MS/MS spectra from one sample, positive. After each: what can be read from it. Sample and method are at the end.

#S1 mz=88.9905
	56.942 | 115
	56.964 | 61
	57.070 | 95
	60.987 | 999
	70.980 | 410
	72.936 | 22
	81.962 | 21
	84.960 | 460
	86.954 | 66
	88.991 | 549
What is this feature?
Likely inorganic or metal-containing ion. Retention 0.8 min.

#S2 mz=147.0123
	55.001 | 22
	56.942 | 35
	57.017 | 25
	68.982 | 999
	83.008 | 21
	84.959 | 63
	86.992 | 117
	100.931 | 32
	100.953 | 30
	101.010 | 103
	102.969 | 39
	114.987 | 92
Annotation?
Likely inorganic or metal-containing ion. Retention 1.0 min.

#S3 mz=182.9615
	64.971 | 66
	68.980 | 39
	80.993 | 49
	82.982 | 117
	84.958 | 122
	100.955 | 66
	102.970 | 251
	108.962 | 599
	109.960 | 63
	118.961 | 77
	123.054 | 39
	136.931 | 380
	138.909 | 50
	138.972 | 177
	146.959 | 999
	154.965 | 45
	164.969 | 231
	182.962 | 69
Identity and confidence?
Likely inorganic or metal-containing ion. Retention 1.0 min.

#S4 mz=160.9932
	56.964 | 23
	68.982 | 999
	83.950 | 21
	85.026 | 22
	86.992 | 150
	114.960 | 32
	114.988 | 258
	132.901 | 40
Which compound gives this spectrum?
Likely inorganic or metal-containing ion. Retention 1.0 min.

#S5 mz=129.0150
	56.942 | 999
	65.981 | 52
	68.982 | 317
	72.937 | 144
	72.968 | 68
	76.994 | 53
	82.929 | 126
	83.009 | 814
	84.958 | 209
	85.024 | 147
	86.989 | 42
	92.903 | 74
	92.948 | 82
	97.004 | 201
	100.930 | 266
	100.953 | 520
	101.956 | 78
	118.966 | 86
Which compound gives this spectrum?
Likely inorganic or metal-containing ion. Retention 1.0 min.

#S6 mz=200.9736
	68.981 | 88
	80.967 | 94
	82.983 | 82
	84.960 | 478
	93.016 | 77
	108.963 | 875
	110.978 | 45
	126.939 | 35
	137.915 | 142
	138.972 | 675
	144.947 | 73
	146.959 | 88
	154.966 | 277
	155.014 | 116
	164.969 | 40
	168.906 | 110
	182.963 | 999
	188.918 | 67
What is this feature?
Likely inorganic or metal-containing ion. Retention 1.0 min.

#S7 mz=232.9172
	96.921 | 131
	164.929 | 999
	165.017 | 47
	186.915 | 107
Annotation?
Likely inorganic or metal-containing ion. Retention 1.1 min.

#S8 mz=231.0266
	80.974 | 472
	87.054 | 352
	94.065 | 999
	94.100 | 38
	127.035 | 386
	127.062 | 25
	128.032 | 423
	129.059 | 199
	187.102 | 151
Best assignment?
Ranked ion formulas (unconfirmed): C7H8ClN4O3+, score 0.19. Retention 1.4 min.

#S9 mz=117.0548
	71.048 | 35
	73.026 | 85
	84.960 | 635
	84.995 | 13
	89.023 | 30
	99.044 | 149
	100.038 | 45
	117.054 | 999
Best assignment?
The ion is C5H9O3+. Retention 1.5 min.

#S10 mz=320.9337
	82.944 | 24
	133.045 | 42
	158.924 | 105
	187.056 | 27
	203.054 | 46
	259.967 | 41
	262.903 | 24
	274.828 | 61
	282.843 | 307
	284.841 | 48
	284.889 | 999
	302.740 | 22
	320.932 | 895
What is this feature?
Likely inorganic or metal-containing ion. Retention 1.6 min.

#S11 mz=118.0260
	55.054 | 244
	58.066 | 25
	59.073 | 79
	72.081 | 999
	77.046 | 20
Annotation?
Unknown. Retention 1.6 min.

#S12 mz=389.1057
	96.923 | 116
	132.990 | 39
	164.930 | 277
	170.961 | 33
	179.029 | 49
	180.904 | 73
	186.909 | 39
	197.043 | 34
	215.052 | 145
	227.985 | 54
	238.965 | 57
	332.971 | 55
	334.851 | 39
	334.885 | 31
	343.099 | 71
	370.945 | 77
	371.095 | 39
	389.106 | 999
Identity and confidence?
Neutral losses: H2O to 371.095, CH2O2 to 343.099. Retention 1.6 min.

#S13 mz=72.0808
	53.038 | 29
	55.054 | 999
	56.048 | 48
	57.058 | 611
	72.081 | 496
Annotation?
Ion C4H10N+, likely [M+H]+ of C4H9N; structure open. Retention 1.7 min.
Annotated peaks: 55.054 C4H7+ | 72.081 precursor

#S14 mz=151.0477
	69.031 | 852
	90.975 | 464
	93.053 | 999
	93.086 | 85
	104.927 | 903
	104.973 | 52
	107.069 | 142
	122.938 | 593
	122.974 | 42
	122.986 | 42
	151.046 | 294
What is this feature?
Not annotated. Retention 1.7 min.

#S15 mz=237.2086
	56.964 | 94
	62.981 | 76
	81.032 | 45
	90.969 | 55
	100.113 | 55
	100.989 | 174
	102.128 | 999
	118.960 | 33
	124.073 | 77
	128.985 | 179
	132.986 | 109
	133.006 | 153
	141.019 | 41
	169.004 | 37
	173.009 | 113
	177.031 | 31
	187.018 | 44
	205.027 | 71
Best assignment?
Not annotated. Retention 1.9 min.

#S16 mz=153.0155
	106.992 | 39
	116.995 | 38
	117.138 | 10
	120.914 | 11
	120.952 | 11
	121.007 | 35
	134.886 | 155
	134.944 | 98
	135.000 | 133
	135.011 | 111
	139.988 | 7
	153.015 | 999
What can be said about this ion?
Tentative composition C5H6NaO4+. Another ion of the same compound would help confirm this. Retention 2.2 min.

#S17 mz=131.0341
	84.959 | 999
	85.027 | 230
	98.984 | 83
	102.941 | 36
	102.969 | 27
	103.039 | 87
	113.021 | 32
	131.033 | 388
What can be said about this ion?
Ion C5H7O4+, likely [M+H]+ of C5H6O4; structure open. Some main peaks are unassigned, so the spectrum may be mixed. Retention 2.2 min.

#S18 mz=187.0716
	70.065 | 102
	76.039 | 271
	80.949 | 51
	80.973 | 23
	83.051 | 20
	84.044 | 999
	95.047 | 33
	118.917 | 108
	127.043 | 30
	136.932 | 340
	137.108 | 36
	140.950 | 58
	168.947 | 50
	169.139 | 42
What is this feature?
Unassigned. Retention 2.3 min.

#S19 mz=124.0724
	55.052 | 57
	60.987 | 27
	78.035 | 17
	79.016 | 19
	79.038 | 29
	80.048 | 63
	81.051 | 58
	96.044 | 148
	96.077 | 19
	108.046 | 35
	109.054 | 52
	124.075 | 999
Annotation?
Neutral losses: CO to 96.077. Retention 2.5 min.

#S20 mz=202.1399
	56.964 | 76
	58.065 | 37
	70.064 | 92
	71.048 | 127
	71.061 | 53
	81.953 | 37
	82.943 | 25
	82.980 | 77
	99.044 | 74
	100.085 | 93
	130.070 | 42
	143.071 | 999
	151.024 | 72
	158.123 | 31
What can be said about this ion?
Unknown. Retention 2.6 min.

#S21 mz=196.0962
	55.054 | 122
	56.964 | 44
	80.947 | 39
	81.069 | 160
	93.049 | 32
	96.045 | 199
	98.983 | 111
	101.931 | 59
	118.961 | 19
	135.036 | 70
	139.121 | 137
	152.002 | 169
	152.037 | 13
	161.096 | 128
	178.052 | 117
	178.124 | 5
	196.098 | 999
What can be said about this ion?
Ion C10H14NO3+, likely [M+H]+ of C10H13NO3; structure open. Retention 2.7 min.

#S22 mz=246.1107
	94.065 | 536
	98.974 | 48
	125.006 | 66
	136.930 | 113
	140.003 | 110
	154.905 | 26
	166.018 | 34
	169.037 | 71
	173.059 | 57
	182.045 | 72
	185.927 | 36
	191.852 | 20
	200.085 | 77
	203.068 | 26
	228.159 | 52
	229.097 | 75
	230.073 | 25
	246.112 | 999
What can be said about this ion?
Ranked ion formulas (unconfirmed): C14H16NO3+, score 0.17. Retention 2.7 min.

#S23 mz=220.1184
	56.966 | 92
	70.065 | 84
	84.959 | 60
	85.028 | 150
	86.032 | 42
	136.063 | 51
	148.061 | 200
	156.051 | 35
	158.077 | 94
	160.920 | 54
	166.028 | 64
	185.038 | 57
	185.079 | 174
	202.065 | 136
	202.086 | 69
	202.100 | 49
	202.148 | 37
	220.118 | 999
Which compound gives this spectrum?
Tentative composition C10H14N5O+. The call may need more than this one scan. Retention 2.9 min.

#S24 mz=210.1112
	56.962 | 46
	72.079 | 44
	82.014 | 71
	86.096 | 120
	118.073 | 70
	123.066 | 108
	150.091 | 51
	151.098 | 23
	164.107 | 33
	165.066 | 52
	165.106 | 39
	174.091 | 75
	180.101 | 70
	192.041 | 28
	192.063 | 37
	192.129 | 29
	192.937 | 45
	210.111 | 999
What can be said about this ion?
Neutral losses: CH2O to 180.101, 2 H2O to 174.091, CH2O2 to 164.107, C2H4O2 to 150.091. Retention 3.0 min.

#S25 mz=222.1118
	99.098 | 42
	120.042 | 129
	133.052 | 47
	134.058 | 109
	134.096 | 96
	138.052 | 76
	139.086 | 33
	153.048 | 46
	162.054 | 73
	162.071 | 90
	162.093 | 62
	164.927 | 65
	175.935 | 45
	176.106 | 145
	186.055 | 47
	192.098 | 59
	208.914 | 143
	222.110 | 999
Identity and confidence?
Ion C12H16NO3+, likely [M+H]+ of C12H15NO3; structure open. Retention 3.0 min.

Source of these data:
Sample origin: Mus musculus
Mass spectrometer: 6545 Q-TOF LC/MS
Sample metadata: extract: chloroform-methanol-water (1:3:1); material: bronchoalveolar lavage fluid; treatment: ARDS, engineered EVs (IL10); latitude and longitude as deposited: 40.00 N, 83.02 W; health: ARDS
Study: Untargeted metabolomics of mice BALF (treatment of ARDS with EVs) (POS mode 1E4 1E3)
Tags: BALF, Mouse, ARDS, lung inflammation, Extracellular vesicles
